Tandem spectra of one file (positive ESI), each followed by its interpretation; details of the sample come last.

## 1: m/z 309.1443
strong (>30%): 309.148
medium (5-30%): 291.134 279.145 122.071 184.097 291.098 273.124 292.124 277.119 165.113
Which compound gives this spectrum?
Precursor loses H2O to 291.134, CH4O to 277.119, 2 H2O to 273.124. Low-mass fragments fit 165.113 C8H13N4+, 122.071 C6H8N3+. RT 2.2 min.

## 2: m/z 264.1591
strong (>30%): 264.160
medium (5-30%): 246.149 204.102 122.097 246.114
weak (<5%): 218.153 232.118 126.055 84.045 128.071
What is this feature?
Ion C15H22NO3+, likely [M+H]+ of C15H21NO3; structure open. RT 2.2 min.
Peaks: 264.160 C15H22NO3+ precursor; 246.149 C15H20NO2+; 218.153 C14H20NO+; 204.102 C12H14NO2+; 128.071 C6H10NO2+; 126.055 C6H8NO2+; 122.097 C8H12N+; 84.045 C4H6NO+

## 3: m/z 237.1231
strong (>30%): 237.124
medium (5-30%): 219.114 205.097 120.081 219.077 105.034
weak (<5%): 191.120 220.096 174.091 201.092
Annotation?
Ion formula C12H17N2O3+; adduct and structure open. RT 2.1 min.
Peaks: 237.124 C12H17N2O3+ precursor; 220.096 C12H14NO3+; 205.097 C11H13N2O2+; 174.091 C11H12NO+; 120.081 C8H10N+; 105.034 C7H5O+

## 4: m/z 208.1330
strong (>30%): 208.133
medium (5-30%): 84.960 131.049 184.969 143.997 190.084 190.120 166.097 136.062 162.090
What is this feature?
Ion formula probably C12H18NO2+. RT 2.0 min.

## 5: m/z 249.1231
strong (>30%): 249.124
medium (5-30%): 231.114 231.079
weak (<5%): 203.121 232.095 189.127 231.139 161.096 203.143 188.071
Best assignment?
Ion formula C13H17N2O3+; adduct and structure open. RT 2.0 min.

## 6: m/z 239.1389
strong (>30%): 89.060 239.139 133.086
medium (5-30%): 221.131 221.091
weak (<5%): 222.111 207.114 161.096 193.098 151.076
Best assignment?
Ion C12H19N2O3+, likely [M+H]+ of C12H18N2O3; structure open. RT 2.1 min.
Possible structures for C12H18N2O3 [M+H]+ (probability): Secobarbital, C=CCC1(C(C)CCC)C(O)=NC(=O)N=C1O (15%); other (85%)

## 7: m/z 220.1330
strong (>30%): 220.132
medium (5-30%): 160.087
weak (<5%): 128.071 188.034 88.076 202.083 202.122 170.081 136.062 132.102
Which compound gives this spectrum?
Ion formula probably C13H18NO2+. RT 2.2 min.

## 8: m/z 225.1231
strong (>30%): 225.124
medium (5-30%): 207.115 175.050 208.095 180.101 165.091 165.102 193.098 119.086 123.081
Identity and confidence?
Ion C11H17N2O3+, likely [M+H]+ of C11H16N2O3; structure open. RT 2.0 min.
Peaks: 225.124 C11H17N2O3+ precursor; 193.098 C10H13N2O2+; 180.101 C10H14NO2+; 165.102 C9H13N2O+; 165.091 C10H13O2+; 119.086 C9H11+

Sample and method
Source given for the study: environmental samples
Mass spectrometer: Q Exactive
Preparation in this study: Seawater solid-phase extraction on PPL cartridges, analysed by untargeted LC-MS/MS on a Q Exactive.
Extract: PPL solid-phase extraction
Material: coastal sea water DOM
Title: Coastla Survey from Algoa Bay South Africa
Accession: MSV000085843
